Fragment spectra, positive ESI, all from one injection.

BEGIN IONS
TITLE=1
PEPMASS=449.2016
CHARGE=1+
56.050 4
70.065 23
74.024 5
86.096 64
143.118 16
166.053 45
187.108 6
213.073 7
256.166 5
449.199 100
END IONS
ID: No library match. No confident formula. Low-mass fragments fit 86.096 C5H12N+, 74.024 C2H4NO2+, 70.065 C4H8N+, 56.050 C3H6N+. RT = 1.6 min

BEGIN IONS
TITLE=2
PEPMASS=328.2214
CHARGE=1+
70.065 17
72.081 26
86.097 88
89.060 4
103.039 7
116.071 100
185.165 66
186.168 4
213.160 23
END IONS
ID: [M+H]+ of C16H29N3O4; a weak lead is Leu-Val-Pro, CC(C)CC(N)C(=O)NC(C(=O)N1CCCC1C(=O)O)C(C)C or something close to it. Class: Carboxylic acids and derivatives. RT = 1.6 min.
Possible structures for C16H29N3O4 [M+H]+ (probability): 0.10 Ile-Val-Pro, CCC(C)C(N)C(=O)NC(C(=O)N1CCCC1C(=O)O)C(C)C | 0.08 Val-Ile-Pro, CCC(C)C(NC(=O)C(N)C(C)C)C(=O)N1CCCC1C(=O)O | 0.06 Leu-Val-Pro, CC(C)CC(N)C(=O)NC(C(=O)N1CCCC1C(=O)O)C(C)C | 0.04 Val-Leu-Pro, CC(C)CC(NC(=O)C(N)C(C)C)C(=O)N1CCCC1C(=O)O | 0.72 not listed

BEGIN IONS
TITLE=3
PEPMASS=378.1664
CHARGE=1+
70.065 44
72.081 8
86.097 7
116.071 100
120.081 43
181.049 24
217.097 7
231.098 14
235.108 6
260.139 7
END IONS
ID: [M+H]+ of C18H23N3O6; a weak lead is Phe-Asp-Pro, NC(Cc1ccccc1)C(=O)NC(CC(=O)O)C(=O)N1CCCC1C(=O)O or something close to it. Class: Carboxylic acids and derivatives. RT = 1.7 min.
Possible structures for C18H23N3O6 [M+H]+ (probability): 0.30 Asp-Phe-Pro, NC(CC(=O)O)C(=O)NC(Cc1ccccc1)C(=O)N1CCCC1C(=O)O | 0.13 Phe-Asp-Pro, NC(Cc1ccccc1)C(=O)NC(CC(=O)O)C(=O)N1CCCC1C(=O)O | 0.57 not listed

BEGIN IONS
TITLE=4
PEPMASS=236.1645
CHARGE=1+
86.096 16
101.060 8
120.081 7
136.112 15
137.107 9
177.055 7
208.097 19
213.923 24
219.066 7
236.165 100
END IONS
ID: Tentative composition C14H22NO2+. RT = 1.7 min

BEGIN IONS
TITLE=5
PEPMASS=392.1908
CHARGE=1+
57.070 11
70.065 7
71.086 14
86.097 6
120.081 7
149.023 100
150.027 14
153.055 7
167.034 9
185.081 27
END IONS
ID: Tentative composition C17H30NO9+. RT = 1.8 min

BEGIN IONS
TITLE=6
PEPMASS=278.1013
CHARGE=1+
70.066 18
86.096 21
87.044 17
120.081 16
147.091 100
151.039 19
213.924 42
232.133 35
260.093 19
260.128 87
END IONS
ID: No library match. No confident formula. Low-mass fragments fit 147.091 C9H11N2+, 120.081 C8H10N+, 87.044 C4H7O2+, 86.096 C5H12N+, 70.066 C4H8N+. RT = 1.8 min

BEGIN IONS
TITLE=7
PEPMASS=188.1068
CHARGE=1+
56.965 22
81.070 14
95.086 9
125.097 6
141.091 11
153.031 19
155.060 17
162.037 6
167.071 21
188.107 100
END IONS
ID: Tentative composition C12H14NO+. RT = 1.8 min

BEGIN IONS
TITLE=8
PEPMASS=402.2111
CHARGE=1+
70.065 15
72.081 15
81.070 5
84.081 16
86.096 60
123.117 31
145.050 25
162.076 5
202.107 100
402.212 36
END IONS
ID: Ion C19H32NO8+, likely [M+H]+ of C19H31NO8; structure open. Class: Carboxylic acids and derivatives. RT = 1.9 min.
Possible structures for C19H31NO8 [M+H]+ (probability): 0.22 CC1(C)CC(OC(=O)CCC(=O)O)CC(C)(C)N1CCOC(=O)CCC(=O)O (in silico) | 0.78 not listed

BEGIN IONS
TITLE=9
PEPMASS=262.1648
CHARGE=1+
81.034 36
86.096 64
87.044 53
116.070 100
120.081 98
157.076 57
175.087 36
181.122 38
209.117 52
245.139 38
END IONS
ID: Tentative composition C12H24NO5+. A better scan would help confirm this. RT = 1.9 min

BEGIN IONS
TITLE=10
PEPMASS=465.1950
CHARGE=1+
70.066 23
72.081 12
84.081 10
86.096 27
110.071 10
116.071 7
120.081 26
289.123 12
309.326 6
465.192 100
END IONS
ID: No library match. Tentative formulas, best first: C25H29N4O3S+, score 0.11. Low-mass fragments fit 120.081 C8H10N+, 116.071 C5H10NO2+, 86.096 C5H12N+, 84.081 C5H10N+, 72.081 C4H10N+, 70.066 C4H8N+. RT = 1.9 min

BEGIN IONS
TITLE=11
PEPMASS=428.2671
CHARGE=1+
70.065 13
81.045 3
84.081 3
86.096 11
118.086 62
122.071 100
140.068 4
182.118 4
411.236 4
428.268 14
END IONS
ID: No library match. No confident formula. Low-mass fragments fit 118.086 C5H12NO2+, 86.096 C5H12N+, 70.065 C4H8N+. RT = 1.9 min

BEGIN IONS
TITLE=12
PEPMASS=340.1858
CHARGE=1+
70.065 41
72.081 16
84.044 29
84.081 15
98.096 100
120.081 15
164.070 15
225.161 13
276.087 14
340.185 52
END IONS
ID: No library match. Tentative formulas, best first: C16H26N3O5+, score 0.42. Low-mass fragments fit 120.081 C8H10N+, 98.096 C6H12N+, 84.081 C5H10N+, 84.044 C4H6NO+, 72.081 C4H10N+, 70.065 C4H8N+. RT = 1.9 min

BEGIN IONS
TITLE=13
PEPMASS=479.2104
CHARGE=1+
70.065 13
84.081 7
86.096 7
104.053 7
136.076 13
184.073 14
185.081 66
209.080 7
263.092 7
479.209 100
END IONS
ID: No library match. No confident formula. Low-mass fragments fit 86.096 C5H12N+, 84.081 C5H10N+, 70.065 C4H8N+. RT = 2.0 min

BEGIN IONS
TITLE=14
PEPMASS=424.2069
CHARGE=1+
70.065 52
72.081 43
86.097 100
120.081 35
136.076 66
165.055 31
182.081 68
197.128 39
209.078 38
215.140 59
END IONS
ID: [M+H]+ of C20H29N3O7; a weak lead is Glu-Leu-Tyr, CC(C)CC(NC(=O)C(N)CCC(=O)O)C(=O)NC(Cc1ccc(O)cc1)C(=O)O or something close to it. Class: Polypeptides. RT = 2.0 min.
Possible structures for C20H29N3O7 [M+H]+ (probability): 0.07 Glu-Leu-Tyr, CC(C)CC(NC(=O)C(N)CCC(=O)O)C(=O)NC(Cc1ccc(O)cc1)C(=O)O | 0.05 Leu-Glu-Tyr, CC(C)CC(N)C(=O)NC(CCC(=O)O)C(=O)NC(Cc1ccc(O)cc1)C(=O)O | 0.04 Glu-Ile-Tyr, CCC(C)C(NC(=O)C(N)CCC(=O)O)C(=O)NC(Cc1ccc(O)cc1)C(=O)O | 0.03 Ile-Glu-Tyr, CCC(C)C(N)C(=O)NC(CCC(=O)O)C(=O)NC(Cc1ccc(O)cc1)C(=O)O | 0.81 not listed

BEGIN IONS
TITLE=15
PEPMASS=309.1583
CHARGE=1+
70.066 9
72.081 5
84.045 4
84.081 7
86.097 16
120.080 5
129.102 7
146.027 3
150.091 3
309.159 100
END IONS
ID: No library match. Tentative formulas, best first: C19H21N2O2+, score 0.18. Low-mass fragments fit 120.080 C8H10N+, 86.097 C5H12N+, 84.081 C5H10N+, 84.045 C4H6NO+, 72.081 C4H10N+, 70.066 C4H8N+. RT = 2.0 min

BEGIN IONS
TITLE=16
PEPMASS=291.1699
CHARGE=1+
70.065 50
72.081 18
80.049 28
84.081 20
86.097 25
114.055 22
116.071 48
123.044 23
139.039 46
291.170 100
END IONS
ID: Tentative composition C16H23N2O3+. RT = 2.0 min

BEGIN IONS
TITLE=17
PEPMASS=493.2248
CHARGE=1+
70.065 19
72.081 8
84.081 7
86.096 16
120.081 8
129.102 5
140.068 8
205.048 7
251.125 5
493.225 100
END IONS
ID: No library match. No confident formula. Low-mass fragments fit 120.081 C8H10N+, 86.096 C5H12N+, 84.081 C5H10N+, 72.081 C4H10N+, 70.065 C4H8N+. RT = 2.0 min

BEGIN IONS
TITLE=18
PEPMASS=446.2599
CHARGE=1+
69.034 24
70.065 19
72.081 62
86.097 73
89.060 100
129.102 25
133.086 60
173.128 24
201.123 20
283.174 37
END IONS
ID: Tentative composition C19H36N5O7+. RT = 2.1 min

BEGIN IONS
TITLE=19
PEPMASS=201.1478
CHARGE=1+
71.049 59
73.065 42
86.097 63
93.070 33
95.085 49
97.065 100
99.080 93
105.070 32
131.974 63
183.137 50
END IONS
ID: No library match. No confident formula. Precursor loses H2O to 183.137. Low-mass fragments fit 97.065 C6H9O+, 95.085 C7H11+, 73.065 C4H9O+, 71.049 C4H7O+. RT = 2.1 min

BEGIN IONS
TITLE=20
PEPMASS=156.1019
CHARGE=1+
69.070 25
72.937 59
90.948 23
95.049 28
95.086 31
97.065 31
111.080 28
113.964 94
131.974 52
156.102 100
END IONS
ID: The ion is C8H14NO2+. RT = 2.1 min

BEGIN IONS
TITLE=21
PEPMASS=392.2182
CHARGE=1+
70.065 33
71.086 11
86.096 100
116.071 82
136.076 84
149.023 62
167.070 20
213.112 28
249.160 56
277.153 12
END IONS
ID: Ion C20H30N3O5+, likely [M+H]+ of C20H29N3O5; structure open. Class: Carboxylic acids and derivatives. RT = 2.1 min.
Possible structures for C20H29N3O5 [M+H]+ (probability): 0.20 Leu-Tyr-Pro, CC(C)CC(N)C(=O)NC(Cc1ccc(O)cc1)C(=O)N1CCCC1C(=O)O | 0.11 Ile-Tyr-Pro, CCC(C)C(N)C(=O)NC(Cc1ccc(O)cc1)C(=O)N1CCCC1C(=O)O | 0.69 not listed

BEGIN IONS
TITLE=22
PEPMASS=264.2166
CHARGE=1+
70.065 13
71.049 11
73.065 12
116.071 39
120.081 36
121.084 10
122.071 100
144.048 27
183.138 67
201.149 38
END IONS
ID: Tentative composition C13H30NO4+. RT = 2.1 min

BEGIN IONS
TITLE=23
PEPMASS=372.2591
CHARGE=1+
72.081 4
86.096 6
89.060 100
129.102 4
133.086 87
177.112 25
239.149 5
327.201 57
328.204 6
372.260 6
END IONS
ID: Ion C16H38NO8+, likely [M+NH4]+ of C16H34O8; structure open. Class: Organooxygen compounds. RT = 2.2 min.
Possible structures for C16H34O8 [M+NH4]+ (probability): 0.30 CCOCCOCCOCCOCCOCCOCCOCCO | 0.05 CCC(O)COCCOCCOCCOCCOCCOCCO | 0.65 not listed

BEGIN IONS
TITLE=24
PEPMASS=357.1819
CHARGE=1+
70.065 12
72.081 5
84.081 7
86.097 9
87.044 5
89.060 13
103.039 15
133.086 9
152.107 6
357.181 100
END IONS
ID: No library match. Tentative formulas, best first: C20H25N2O4+, score 0.29. Low-mass fragments fit 103.039 C4H7O3+, 89.060 C4H9O2+, 87.044 C4H7O2+, 86.097 C5H12N+, 84.081 C5H10N+, 72.081 C4H10N+, 70.065 C4H8N+. RT = 2.2 min

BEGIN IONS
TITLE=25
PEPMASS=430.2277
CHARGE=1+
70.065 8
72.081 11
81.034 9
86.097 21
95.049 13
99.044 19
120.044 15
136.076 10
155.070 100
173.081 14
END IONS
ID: Tentative composition C17H36NO11+. A better scan would help confirm this. RT = 2.2 min

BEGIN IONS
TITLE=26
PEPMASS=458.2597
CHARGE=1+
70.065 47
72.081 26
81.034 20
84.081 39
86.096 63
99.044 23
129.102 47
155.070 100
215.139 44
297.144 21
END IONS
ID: The ion is C19H40NO11+. A better scan would help confirm this. RT = 2.2 min

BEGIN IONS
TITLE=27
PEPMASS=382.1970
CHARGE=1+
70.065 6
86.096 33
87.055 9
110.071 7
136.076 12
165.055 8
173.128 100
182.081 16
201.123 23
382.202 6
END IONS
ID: Ion C18H28N3O6+, likely [M+H]+ of C18H27N3O6; structure open. Class: Polypeptides. RT = 2.2 min.
Possible structures for C18H27N3O6 [M+H]+ (probability): 0.30 Ser-Leu-Tyr, CC(C)CC(NC(=O)C(N)CO)C(=O)NC(Cc1ccc(O)cc1)C(=O)O | 0.12 Ser-Ile-Tyr, CCC(C)C(NC(=O)C(N)CO)C(=O)NC(Cc1ccc(O)cc1)C(=O)O | 0.58 not listed

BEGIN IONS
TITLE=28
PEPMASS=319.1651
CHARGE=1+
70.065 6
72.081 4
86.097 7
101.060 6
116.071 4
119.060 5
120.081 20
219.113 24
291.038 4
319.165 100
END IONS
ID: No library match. Tentative formulas, best first: C17H23N2O4+, score 0.48. Low-mass fragments fit 120.081 C8H10N+, 119.060 C7H7N2+, 116.071 C5H10NO2+, 86.097 C5H12N+, 72.081 C4H10N+, 70.065 C4H8N+. RT = 2.2 min

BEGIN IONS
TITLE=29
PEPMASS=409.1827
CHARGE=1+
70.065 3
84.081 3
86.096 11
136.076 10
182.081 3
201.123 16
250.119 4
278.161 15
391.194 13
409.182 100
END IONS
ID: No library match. No confident formula. Low-mass fragments fit 136.076 C8H10NO+, 86.096 C5H12N+, 84.081 C5H10N+, 70.065 C4H8N+. RT = 2.2 min

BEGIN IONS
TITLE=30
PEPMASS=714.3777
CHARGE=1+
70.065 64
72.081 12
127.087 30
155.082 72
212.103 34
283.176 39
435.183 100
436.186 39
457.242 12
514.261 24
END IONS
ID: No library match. No confident formula. Low-mass fragments fit 155.082 C7H11N2O2+, 72.081 C4H10N+, 70.065 C4H8N+. RT = 2.3 min

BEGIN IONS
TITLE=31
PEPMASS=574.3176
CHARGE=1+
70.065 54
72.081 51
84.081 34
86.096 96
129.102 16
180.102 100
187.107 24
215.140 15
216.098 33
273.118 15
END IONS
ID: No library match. No confident formula. Low-mass fragments fit 86.096 C5H12N+, 84.081 C5H10N+, 72.081 C4H10N+, 70.065 C4H8N+. RT = 2.3 min

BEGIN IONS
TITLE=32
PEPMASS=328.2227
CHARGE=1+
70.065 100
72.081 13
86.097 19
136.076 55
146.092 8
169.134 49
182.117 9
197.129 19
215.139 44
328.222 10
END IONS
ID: [M+H]+ of C16H29N3O4; a weak lead is Ile-Pro-Val, CCC(C)C(N)C(=O)N1CCCC1C(=O)NC(C(=O)O)C(C)C or something close to it. RT = 2.3 min

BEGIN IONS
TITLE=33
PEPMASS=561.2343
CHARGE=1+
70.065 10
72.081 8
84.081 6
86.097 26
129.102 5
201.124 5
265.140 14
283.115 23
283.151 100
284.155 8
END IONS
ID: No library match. No confident formula. Low-mass fragments fit 86.097 C5H12N+, 84.081 C5H10N+, 72.081 C4H10N+, 70.065 C4H8N+. RT = 2.3 min

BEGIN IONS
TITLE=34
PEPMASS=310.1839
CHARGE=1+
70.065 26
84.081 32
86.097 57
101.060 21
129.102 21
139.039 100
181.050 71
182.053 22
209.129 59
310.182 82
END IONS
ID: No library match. No confident formula. Low-mass fragments fit 86.097 C5H12N+, 84.081 C5H10N+, 70.065 C4H8N+. RT = 2.4 min

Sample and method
Species: Homo sapiens
Acquired on: Q Exactive
Method: C18 RP-UHPLC Q Exactive positive
Material: feces
Dose: 10 mg feces
Project: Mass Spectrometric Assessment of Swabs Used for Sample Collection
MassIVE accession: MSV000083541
